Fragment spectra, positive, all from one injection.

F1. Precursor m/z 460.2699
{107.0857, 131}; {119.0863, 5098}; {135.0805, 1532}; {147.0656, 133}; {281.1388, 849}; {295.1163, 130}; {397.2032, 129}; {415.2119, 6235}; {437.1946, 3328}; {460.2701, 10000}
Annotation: Best ion formula, uncertain: C26H38NO6+. Confidence 0.59. RT = 0.6 min.
Annotated peaks: 119.0863 C9H11+ | 135.0805 C9H11O+ | 281.1388 C15H21O5+ | 415.2119 C24H31O6+ (loss of C2H7N) | 460.2701 precursor

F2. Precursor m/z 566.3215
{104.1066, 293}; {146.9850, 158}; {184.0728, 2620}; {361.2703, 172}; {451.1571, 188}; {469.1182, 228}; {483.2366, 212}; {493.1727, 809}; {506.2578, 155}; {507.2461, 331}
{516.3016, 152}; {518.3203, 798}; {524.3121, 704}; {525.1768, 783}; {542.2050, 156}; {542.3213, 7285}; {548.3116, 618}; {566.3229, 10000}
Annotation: Composition C28H50NNaO7P+; not identified further. This scan alone may not settle the call. RT = 1.1 min

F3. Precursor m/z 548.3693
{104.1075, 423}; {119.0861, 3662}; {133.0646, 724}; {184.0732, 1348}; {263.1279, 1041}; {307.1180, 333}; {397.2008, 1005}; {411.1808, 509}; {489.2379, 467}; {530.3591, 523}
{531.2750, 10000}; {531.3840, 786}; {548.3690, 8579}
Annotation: Composition C28H55NO7P+; not identified further. RT = 2.1 min

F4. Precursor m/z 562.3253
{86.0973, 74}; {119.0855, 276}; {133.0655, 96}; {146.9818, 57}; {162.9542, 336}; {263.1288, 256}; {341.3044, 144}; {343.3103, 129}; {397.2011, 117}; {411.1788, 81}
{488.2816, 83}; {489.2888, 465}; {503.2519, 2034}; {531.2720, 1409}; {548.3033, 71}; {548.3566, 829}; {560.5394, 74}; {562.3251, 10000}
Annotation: Best ion formula, uncertain: C26H54KNO7P+. This ion alone may not settle the call. RT = 2.2 min

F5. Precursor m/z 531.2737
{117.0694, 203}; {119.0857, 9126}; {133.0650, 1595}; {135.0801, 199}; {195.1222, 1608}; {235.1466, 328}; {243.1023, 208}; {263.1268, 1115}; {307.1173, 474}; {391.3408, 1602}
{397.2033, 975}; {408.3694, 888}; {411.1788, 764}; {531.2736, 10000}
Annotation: Best ion formula, uncertain: C33H39O6+. This ion alone may not settle the call. Confidence 0.63. RT = 2.7 min.
Annotated peaks: 119.0857 C9H11+ | 133.0650 C9H9O+ | 195.1222 C8H19O5+ | 263.1268 C15H19O4+ | 307.1173 C16H19O6+ | 397.2033 C24H29O5+ | 411.1788 C24H27O6+ | 531.2736 precursor

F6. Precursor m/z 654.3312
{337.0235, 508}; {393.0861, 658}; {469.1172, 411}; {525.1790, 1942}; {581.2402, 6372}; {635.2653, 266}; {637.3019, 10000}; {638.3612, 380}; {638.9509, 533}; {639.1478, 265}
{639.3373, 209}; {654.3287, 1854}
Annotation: Tentatively CC(C)(C)c1ccc(OP2(=O)OCC3(CO2)COP(=O)(Oc2ccc(C(C)(C)C)cc2C(C)(C)C)OC3)c(C(C)(C)C)c1 (C33H50O8P2, [M+NH4]+). Confidence 0.63. RT = 2.8 min.
Annotated peaks: 337.0235 C11H15O8P2+ | 393.0861 C15H23O8P2+ | 469.1172 C21H27O8P2+ | 525.1790 C25H35O8P2+ | 581.2402 C29H43O8P2+ (loss of C4H11N) | 637.3019 C33H51O8P2+ (loss of NH3) | 654.3287 precursor
Chance of each structure for C33H50O8P2 [M+NH4]+: CC(C)(C)c1ccc(OP2(=O)OCC3(CO2)COP(=O)(Oc2ccc(C(C)(C)C)cc2C(C)(C)C)OC3)c(C(C)(C)C)c1 (0.63) | none of these (0.37)

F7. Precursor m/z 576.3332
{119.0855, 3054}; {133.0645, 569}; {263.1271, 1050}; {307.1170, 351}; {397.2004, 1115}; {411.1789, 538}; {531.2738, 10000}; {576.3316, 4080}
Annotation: Neutral losses: C2H7N to 531.2738. Small ions: 119.0855 C9H11+. Candidate ion formulas, none certain: C35H46NO6+ 0.21. RT = 2.8 min

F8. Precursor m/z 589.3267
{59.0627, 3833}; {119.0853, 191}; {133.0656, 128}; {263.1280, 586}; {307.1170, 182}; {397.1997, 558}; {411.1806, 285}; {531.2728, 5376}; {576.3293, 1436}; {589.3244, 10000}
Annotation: Best ion formula, uncertain: C35H45N2O6+. This ion alone may not settle the call. Confidence 0.87. RT = 3.1 min.
Annotated peaks: 263.1280 C15H19O4+ | 397.1997 C24H29O5+ | 411.1806 C24H27O6+ | 531.2728 C33H39O6+ (loss of C2H6N2) | 589.3244 precursor

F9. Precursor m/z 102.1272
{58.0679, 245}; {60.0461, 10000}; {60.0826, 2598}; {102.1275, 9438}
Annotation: Best ion formula, uncertain: C6H16N+. RT = 3.1 min

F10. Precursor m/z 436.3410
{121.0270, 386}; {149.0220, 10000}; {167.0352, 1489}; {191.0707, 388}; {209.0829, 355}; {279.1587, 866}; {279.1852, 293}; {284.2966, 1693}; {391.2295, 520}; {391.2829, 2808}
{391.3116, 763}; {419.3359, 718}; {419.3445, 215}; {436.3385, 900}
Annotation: Composition C26H46NO4+; not identified further. This scan alone may not settle the call. RT = 3.1 min

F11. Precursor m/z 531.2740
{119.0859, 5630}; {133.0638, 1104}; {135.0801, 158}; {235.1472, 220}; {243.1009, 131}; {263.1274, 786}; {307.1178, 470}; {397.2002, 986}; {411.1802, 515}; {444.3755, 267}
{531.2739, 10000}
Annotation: Best ion formula, uncertain: C33H39O6+. This ion alone may not settle the call. Confidence 0.86. RT = 3.1 min.
Annotated peaks: 119.0859 C9H11+ | 133.0638 C9H9O+ | 263.1274 C15H19O4+ | 307.1178 C16H19O6+ | 397.2002 C24H29O5+ | 411.1802 C24H27O6+ | 531.2739 precursor

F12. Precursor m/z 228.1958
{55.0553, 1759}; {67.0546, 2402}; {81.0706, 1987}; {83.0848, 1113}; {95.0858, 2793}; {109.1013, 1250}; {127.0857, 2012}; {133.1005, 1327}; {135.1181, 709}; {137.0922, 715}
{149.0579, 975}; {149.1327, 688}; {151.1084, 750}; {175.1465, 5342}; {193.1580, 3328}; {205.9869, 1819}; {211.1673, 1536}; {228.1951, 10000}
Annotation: Composition C13H26NO2+; not identified further. Class: Fatty Acyls. Confidence 1.00. RT = 3.1 min.
Annotated peaks: 55.0553 C4H7+ | 67.0546 C5H7+ | 81.0706 C6H9+ | 83.0848 C6H11+ | 95.0858 C7H11+ | 109.1013 C8H13+ | 133.1005 C10H13+ (loss of C3H13NO2) | 149.1327 C11H17+ (loss of C2H9NO2) | 193.1580 C13H21O+ (loss of H2O + NH3) | 228.1951 precursor

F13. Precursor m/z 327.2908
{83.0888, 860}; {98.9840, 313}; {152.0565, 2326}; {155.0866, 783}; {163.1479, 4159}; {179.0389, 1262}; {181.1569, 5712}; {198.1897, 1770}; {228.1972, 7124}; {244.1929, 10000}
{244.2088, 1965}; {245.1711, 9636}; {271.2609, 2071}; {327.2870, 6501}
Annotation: Best ion formula, uncertain: C20H39O3+. This scan alone may not settle the call. Much of the strong signal is not assigned to this ion. RT = 3.3 min

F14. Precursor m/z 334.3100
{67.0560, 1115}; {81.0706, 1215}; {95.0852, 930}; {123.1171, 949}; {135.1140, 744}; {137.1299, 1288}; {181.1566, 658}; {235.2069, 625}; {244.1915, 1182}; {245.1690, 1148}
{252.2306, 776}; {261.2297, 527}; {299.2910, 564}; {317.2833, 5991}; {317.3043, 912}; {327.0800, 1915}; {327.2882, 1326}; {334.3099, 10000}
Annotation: Best ion formula, uncertain: C22H40NO+. Confidence 0.80. RT = 3.3 min.
Annotated peaks: 81.0706 C6H9+ | 95.0852 C7H11+ | 123.1171 C9H15+ | 235.2069 C16H27O+ (loss of C6H13N) | 252.2306 C16H30NO+ (loss of C6H10) | 317.2833 C22H37O+ (loss of NH3) | 334.3099 precursor

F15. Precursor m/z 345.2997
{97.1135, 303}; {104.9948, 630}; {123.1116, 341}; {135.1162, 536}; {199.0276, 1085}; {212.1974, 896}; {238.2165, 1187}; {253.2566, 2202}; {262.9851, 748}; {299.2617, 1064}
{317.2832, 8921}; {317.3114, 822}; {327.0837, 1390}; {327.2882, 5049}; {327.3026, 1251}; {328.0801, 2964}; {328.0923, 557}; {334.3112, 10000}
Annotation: Composition C20H41O4+; not identified further. This scan alone may not settle the call. Much of the strong signal is not assigned to this ion. RT = 3.3 min

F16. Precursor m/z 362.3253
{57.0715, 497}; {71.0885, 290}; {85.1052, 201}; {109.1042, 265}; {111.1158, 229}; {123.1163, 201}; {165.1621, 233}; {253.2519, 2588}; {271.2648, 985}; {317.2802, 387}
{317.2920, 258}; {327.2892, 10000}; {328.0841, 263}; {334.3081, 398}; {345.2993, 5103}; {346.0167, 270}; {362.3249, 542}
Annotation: Likely the lipid MG 17:0 (C20H40O4, [M+NH4]+). Confidence 0.82. RT = 3.3 min.
Annotated peaks: 253.2519 C17H33O+ | 271.2648 C17H35O2+ (loss of C3H9NO2) | 327.2892 C20H39O3+ (loss of H2O + NH3) | 345.2993 C20H41O4+ (loss of NH3) | 362.3249 precursor

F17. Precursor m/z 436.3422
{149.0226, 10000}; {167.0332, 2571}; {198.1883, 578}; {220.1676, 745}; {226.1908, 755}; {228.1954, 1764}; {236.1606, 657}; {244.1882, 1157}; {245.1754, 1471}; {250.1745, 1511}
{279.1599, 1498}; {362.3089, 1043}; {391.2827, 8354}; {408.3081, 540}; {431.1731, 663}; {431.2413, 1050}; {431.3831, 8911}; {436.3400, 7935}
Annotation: Best ion formula, uncertain: C26H46NO4+. Class: Benzene and substituted derivatives. Confidence 0.66. RT = 3.4 min.
Annotated peaks: 149.0226 C8H5O3+ | 167.0332 C8H7O4+ | 228.1954 C13H26NO2+ | 245.1754 C13H25O4+ | 279.1599 C16H23O4+ | 391.2827 C24H39O4+ (loss of C2H7N) | 408.3081 C24H42NO4+ (loss of C2H4) | 436.3400 precursor

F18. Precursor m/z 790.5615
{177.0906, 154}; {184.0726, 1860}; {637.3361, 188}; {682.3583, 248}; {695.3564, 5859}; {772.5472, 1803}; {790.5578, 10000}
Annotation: Best ion formula, uncertain: C42H81NO10P+. This scan alone may not settle the call. RT = 3.5 min

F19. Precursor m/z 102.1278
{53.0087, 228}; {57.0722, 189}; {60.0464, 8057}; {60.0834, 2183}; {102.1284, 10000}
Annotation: Best ion formula, uncertain: C6H16N+. RT = 3.6 min

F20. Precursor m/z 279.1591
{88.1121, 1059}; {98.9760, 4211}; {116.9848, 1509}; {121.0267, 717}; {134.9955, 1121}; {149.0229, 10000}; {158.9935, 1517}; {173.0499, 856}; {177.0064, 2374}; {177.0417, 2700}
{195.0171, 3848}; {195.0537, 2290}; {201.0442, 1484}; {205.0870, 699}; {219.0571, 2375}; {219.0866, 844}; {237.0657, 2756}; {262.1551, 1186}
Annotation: Composition C16H23O4+; not identified further. Possibly formed in the source. Much of the strong signal is not assigned to this ion. RT = 3.8 min

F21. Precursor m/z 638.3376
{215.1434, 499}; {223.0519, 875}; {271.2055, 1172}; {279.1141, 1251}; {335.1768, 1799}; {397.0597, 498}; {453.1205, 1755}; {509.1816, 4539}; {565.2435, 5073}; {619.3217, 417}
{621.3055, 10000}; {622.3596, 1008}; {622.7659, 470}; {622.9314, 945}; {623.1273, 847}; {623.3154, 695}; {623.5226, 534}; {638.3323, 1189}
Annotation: Composition C33H54NO7P2+; not identified further. This ion alone may not settle the call. RT = 4.7 min

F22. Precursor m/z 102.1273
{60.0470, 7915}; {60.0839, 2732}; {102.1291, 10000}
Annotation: Best ion formula, uncertain: C6H16N+. RT = 5.0 min

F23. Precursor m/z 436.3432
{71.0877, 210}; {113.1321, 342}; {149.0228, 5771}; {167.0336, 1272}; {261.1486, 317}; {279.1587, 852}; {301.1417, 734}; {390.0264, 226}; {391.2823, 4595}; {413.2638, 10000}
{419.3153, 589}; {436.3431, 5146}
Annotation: Likely formula C26H42O4 ([M+NH4]+, ion C26H46NO4+). Class: Benzene and substituted derivatives. This scan alone may not settle the call. Confidence 0.88. RT = 5.1 min.
Annotated peaks: 149.0228 C8H5O3+ | 167.0336 C8H7O4+ | 279.1587 C16H23O4+ | 391.2823 C24H39O4+ (loss of C2H7N) | 419.3153 C26H43O4+ (loss of NH3) | 436.3431 precursor

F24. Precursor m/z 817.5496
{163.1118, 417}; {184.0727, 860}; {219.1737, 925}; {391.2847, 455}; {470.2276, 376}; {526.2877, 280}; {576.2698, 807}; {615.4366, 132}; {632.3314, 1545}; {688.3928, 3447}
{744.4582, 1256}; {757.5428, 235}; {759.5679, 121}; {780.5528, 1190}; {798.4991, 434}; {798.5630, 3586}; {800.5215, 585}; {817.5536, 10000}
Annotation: Best ion formula, uncertain: C48H73N4O7+. This scan alone may not settle the call. Confidence 0.72. RT = 5.1 min.
Annotated peaks: 163.1118 C11H15O+ | 184.0727 C7H10N3O3+ | 219.1737 C15H23O+ | 470.2276 C25H32N3O6+ | 526.2877 C29H40N3O6+ | 576.2698 C32H38N3O7+ | 632.3314 C36H46N3O7+ | 688.3928 C40H54N3O7+ | 744.4582 C44H62N3O7+ (loss of C4H11N) | 800.5215 C48H70N3O7+ (loss of NH3) | 817.5536 precursor

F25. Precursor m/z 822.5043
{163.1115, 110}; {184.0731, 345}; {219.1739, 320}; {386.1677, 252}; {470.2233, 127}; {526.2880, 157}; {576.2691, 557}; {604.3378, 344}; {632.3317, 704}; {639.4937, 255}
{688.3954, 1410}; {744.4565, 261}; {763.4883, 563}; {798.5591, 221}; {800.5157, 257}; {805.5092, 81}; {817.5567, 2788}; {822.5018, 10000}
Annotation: Best ion formula, uncertain: C48H69N3NaO7+. This ion alone may not settle the call. Confidence 0.66. RT = 5.2 min.
Annotated peaks: 184.0731 C10H11NNaO+ | 219.1739 C15H23O+ | 470.2233 C23H33N3NaO6+ | 744.4565 C42H63N3NaO7+ (loss of C6H6) | 822.5018 precursor

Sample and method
Organism: Mus musculus
Time: 10 months
Treatment: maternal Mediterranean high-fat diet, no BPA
Material: plasma
Dataset: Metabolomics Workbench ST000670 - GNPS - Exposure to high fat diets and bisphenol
